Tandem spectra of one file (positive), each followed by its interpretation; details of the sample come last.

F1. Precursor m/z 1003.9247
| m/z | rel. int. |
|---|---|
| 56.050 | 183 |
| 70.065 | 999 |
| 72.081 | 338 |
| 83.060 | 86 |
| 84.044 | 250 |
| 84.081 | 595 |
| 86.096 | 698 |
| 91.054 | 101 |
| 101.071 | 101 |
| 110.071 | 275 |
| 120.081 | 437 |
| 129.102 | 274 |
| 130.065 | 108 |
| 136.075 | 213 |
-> Small ions: 130.065 C9H8N+, 129.102 C6H13N2O+, 120.081 C8H10N+, 110.071 C5H8N3+, 101.071 C4H9N2O+, 91.054 C7H7+, 86.096 C5H12N+, 84.081 C5H10N+, 84.044 C4H6NO+, 83.060 C4H7N2+, 72.081 C4H10N+, 70.065 C4H8N+, 56.050 C3H6N+. Commonly read as 120.081 (phenylalanine immonium), 110.071 (histidine immonium), 86.096 (leucine or isoleucine immonium), though other structures fit. It comes off at 5.8 min.

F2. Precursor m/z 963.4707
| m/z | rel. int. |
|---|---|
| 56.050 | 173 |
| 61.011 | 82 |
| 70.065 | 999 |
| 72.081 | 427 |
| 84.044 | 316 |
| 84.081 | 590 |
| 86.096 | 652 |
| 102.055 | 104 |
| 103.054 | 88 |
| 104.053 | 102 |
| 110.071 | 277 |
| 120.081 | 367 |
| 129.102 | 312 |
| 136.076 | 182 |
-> Small ions: 136.076 C8H10NO+, 129.102 C6H13N2O+, 120.081 C8H10N+, 110.071 C5H8N3+, 103.054 C8H7+, 102.055 C4H8NO2+, 86.096 C5H12N+, 84.081 C5H10N+, 84.044 C4H6NO+, 72.081 C4H10N+, 70.065 C4H8N+, 56.050 C3H6N+. Commonly read as 136.076 (tyrosine immonium), 120.081 (phenylalanine immonium), 110.071 (histidine immonium), though other structures fit. It comes off at 5.8 min.

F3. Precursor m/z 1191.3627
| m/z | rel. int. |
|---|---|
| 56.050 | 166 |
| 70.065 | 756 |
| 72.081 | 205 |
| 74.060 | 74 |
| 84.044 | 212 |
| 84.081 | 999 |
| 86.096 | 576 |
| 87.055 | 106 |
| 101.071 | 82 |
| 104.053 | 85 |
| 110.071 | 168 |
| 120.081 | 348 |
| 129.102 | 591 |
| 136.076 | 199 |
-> Small ions: 136.076 C8H10NO+, 129.102 C6H13N2O+, 120.081 C8H10N+, 110.071 C5H8N3+, 101.071 C4H9N2O+, 87.055 C3H7N2O+, 86.096 C5H12N+, 84.081 C5H10N+, 84.044 C4H6NO+, 74.060 C3H8NO+, 72.081 C4H10N+, 70.065 C4H8N+, 56.050 C3H6N+. Commonly read as 136.076 (tyrosine immonium), 120.081 (phenylalanine immonium), 110.071 (histidine immonium), though other structures fit. It comes off at 5.8 min.

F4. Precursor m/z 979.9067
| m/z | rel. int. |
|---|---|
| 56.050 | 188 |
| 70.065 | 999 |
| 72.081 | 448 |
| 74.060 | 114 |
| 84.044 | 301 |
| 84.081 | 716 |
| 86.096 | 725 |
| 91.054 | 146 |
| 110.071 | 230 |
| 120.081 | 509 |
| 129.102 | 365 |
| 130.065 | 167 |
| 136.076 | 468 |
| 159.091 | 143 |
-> Small ions: 159.091 C10H11N2+, 136.076 C8H10NO+, 130.065 C9H8N+, 129.102 C6H13N2O+, 120.081 C8H10N+, 110.071 C5H8N3+, 91.054 C7H7+, 86.096 C5H12N+, 84.081 C5H10N+, 84.044 C4H6NO+, 74.060 C3H8NO+, 72.081 C4H10N+, 70.065 C4H8N+, 56.050 C3H6N+. Commonly read as 136.076 (tyrosine immonium), 130.065 (indole methylene), 120.081 (phenylalanine immonium), though other structures fit. It comes off at 5.8 min.

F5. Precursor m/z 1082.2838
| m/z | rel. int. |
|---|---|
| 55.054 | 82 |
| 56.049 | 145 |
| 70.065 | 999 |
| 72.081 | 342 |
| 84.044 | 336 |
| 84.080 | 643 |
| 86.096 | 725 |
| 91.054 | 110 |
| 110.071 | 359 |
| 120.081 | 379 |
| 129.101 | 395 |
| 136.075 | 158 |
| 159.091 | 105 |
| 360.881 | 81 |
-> Small ions: 159.091 C10H11N2+, 120.081 C8H10N+, 110.071 C5H8N3+, 91.054 C7H7+, 86.096 C5H12N+, 84.080 C5H10N+, 84.044 C4H6NO+, 72.081 C4H10N+, 70.065 C4H8N+, 56.049 C3H6N+, 55.054 C4H7+. Commonly read as 120.081 (phenylalanine immonium), 110.071 (histidine immonium), 86.096 (leucine or isoleucine immonium), though other structures fit. It comes off at 5.9 min.

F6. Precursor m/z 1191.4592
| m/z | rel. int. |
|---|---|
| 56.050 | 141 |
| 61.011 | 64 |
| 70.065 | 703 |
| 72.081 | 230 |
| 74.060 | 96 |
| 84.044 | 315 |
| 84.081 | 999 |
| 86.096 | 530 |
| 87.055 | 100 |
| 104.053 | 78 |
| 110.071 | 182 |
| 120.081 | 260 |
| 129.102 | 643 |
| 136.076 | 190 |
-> Small ions: 136.076 C8H10NO+, 129.102 C6H13N2O+, 120.081 C8H10N+, 110.071 C5H8N3+, 87.055 C3H7N2O+, 86.096 C5H12N+, 84.081 C5H10N+, 84.044 C4H6NO+, 74.060 C3H8NO+, 72.081 C4H10N+, 70.065 C4H8N+, 56.050 C3H6N+. Commonly read as 136.076 (tyrosine immonium), 120.081 (phenylalanine immonium), 110.071 (histidine immonium), though other structures fit. It comes off at 6.0 min.

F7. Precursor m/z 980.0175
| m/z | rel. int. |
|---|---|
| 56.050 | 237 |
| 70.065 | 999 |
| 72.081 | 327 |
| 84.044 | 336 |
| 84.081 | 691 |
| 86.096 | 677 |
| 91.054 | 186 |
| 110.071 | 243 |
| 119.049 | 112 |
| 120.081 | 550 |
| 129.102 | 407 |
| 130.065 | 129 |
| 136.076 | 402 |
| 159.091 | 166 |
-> Small ions: 159.091 C10H11N2+, 136.076 C8H10NO+, 130.065 C9H8N+, 129.102 C6H13N2O+, 120.081 C8H10N+, 110.071 C5H8N3+, 91.054 C7H7+, 86.096 C5H12N+, 84.081 C5H10N+, 84.044 C4H6NO+, 72.081 C4H10N+, 70.065 C4H8N+, 56.050 C3H6N+. Commonly read as 159.091 (tryptophan immonium), 136.076 (tyrosine immonium), 120.081 (phenylalanine immonium), though other structures fit. It comes off at 6.0 min.

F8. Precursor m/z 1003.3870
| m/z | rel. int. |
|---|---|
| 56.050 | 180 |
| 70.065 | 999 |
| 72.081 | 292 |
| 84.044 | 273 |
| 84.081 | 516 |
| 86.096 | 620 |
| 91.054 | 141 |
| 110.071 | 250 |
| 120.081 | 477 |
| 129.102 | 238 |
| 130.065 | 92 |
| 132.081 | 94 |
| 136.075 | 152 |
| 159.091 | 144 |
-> Small ions: 159.091 C10H11N2+, 132.081 C9H10N+, 130.065 C9H8N+, 129.102 C6H13N2O+, 120.081 C8H10N+, 110.071 C5H8N3+, 91.054 C7H7+, 86.096 C5H12N+, 84.081 C5H10N+, 84.044 C4H6NO+, 72.081 C4H10N+, 70.065 C4H8N+, 56.050 C3H6N+. Commonly read as 120.081 (phenylalanine immonium), 110.071 (histidine immonium), 86.096 (leucine or isoleucine immonium), though other structures fit. It comes off at 6.0 min.

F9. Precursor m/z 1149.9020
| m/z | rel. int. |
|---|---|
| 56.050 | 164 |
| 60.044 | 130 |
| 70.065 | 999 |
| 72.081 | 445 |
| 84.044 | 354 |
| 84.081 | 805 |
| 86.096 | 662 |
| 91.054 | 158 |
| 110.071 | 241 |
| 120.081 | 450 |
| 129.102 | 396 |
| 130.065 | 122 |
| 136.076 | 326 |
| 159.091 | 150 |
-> Small ions: 159.091 C10H11N2+, 136.076 C8H10NO+, 130.065 C9H8N+, 129.102 C6H13N2O+, 120.081 C8H10N+, 110.071 C5H8N3+, 91.054 C7H7+, 86.096 C5H12N+, 84.081 C5H10N+, 84.044 C4H6NO+, 72.081 C4H10N+, 70.065 C4H8N+, 60.044 C2H6NO+, 56.050 C3H6N+. Commonly read as 159.091 (tryptophan immonium), 136.076 (tyrosine immonium), 120.081 (phenylalanine immonium), though other structures fit. It comes off at 6.1 min.

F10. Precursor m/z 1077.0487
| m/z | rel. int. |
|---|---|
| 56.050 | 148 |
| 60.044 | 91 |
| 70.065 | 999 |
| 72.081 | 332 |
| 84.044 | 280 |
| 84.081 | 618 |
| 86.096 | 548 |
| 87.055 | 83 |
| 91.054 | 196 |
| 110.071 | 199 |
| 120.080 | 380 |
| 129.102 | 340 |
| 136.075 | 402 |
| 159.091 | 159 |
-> Small ions: 159.091 C10H11N2+, 136.075 C8H10NO+, 129.102 C6H13N2O+, 120.080 C8H10N+, 110.071 C5H8N3+, 91.054 C7H7+, 87.055 C3H7N2O+, 86.096 C5H12N+, 84.081 C5H10N+, 84.044 C4H6NO+, 72.081 C4H10N+, 70.065 C4H8N+, 60.044 C2H6NO+, 56.050 C3H6N+. Commonly read as 159.091 (tryptophan immonium), 136.075 (tyrosine immonium), 120.080 (phenylalanine immonium), though other structures fit. It comes off at 6.1 min.

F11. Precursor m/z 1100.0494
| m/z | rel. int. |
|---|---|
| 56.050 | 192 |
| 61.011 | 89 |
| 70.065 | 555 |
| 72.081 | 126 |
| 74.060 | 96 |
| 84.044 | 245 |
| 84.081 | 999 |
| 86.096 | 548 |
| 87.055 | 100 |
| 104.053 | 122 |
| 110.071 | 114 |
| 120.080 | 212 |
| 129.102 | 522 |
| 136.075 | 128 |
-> Small ions: 136.075 C8H10NO+, 129.102 C6H13N2O+, 120.080 C8H10N+, 110.071 C5H8N3+, 87.055 C3H7N2O+, 86.096 C5H12N+, 84.081 C5H10N+, 84.044 C4H6NO+, 74.060 C3H8NO+, 72.081 C4H10N+, 70.065 C4H8N+, 56.050 C3H6N+. Commonly read as 120.080 (phenylalanine immonium), 86.096 (leucine or isoleucine immonium), 84.081 (lysine or pipecolate immonium), though other structures fit. It comes off at 6.2 min.

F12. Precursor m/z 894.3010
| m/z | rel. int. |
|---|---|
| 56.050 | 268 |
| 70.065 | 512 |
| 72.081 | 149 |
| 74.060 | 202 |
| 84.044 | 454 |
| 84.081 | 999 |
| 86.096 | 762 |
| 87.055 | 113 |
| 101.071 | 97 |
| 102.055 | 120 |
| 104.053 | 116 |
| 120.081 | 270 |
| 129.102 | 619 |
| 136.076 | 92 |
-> Small ions: 136.076 C8H10NO+, 129.102 C6H13N2O+, 120.081 C8H10N+, 102.055 C4H8NO2+, 101.071 C4H9N2O+, 87.055 C3H7N2O+, 86.096 C5H12N+, 84.081 C5H10N+, 84.044 C4H6NO+, 74.060 C3H8NO+, 72.081 C4H10N+, 70.065 C4H8N+, 56.050 C3H6N+. Commonly read as 120.081 (phenylalanine immonium), 86.096 (leucine or isoleucine immonium), 84.081 (lysine or pipecolate immonium), though other structures fit. It comes off at 6.2 min.

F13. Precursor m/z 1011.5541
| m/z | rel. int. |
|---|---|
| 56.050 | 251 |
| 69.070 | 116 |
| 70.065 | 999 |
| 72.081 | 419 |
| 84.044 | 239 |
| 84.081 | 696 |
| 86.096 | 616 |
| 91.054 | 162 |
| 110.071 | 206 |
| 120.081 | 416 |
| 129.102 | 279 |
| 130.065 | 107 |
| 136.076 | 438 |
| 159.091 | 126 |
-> Small ions: 159.091 C10H11N2+, 136.076 C8H10NO+, 130.065 C9H8N+, 129.102 C6H13N2O+, 120.081 C8H10N+, 110.071 C5H8N3+, 91.054 C7H7+, 86.096 C5H12N+, 84.081 C5H10N+, 84.044 C4H6NO+, 72.081 C4H10N+, 70.065 C4H8N+, 69.070 C5H9+, 56.050 C3H6N+. Commonly read as 136.076 (tyrosine immonium), 120.081 (phenylalanine immonium), 110.071 (histidine immonium), though other structures fit. It comes off at 6.5 min.

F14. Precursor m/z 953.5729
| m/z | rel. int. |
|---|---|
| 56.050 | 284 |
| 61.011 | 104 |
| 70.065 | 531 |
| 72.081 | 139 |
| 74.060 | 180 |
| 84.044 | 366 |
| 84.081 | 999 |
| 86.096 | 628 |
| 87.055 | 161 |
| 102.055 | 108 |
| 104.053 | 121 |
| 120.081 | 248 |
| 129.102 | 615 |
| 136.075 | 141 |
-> Small ions: 136.075 C8H10NO+, 129.102 C6H13N2O+, 120.081 C8H10N+, 102.055 C4H8NO2+, 87.055 C3H7N2O+, 86.096 C5H12N+, 84.081 C5H10N+, 84.044 C4H6NO+, 74.060 C3H8NO+, 72.081 C4H10N+, 70.065 C4H8N+, 56.050 C3H6N+. Commonly read as 120.081 (phenylalanine immonium), 86.096 (leucine or isoleucine immonium), 84.081 (lysine or pipecolate immonium), though other structures fit. It comes off at 6.8 min.

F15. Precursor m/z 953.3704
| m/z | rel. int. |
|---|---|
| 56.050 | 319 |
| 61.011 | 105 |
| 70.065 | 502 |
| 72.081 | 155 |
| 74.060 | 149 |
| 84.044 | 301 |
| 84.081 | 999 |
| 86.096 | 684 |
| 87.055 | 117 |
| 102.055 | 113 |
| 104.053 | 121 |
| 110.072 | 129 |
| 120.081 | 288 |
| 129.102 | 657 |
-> Small ions: 129.102 C6H13N2O+, 120.081 C8H10N+, 102.055 C4H8NO2+, 87.055 C3H7N2O+, 86.096 C5H12N+, 84.081 C5H10N+, 84.044 C4H6NO+, 74.060 C3H8NO+, 72.081 C4H10N+, 70.065 C4H8N+, 56.050 C3H6N+. Commonly read as 120.081 (phenylalanine immonium), 86.096 (leucine or isoleucine immonium), 84.081 (lysine or pipecolate immonium), though other structures fit. It comes off at 7.0 min.

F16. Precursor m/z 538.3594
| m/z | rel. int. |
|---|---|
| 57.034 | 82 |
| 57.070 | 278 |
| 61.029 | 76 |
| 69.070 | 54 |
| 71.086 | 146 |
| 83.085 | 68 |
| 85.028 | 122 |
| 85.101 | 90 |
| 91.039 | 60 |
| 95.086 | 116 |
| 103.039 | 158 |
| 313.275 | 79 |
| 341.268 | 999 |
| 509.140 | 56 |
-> Candidate ion formulas, none certain: C26H52NO10+ 0.41. Small ions: 103.039 C4H7O3+, 95.086 C7H11+, 91.039 C3H7O3+, 85.101 C6H13+, 85.028 C4H5O2+, 83.085 C6H11+, 71.086 C5H11+, 69.070 C5H9+, 61.029 C2H5O2+, 57.070 C4H9+, 57.034 C3H5O+. It comes off at 8.2 min.

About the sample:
Sample origin: Mus musculus
MS platform: Q Exactive
Sample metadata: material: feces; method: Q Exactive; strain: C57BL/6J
Study: Hyperglycemic Gut Antibiotic Resilience
Keywords: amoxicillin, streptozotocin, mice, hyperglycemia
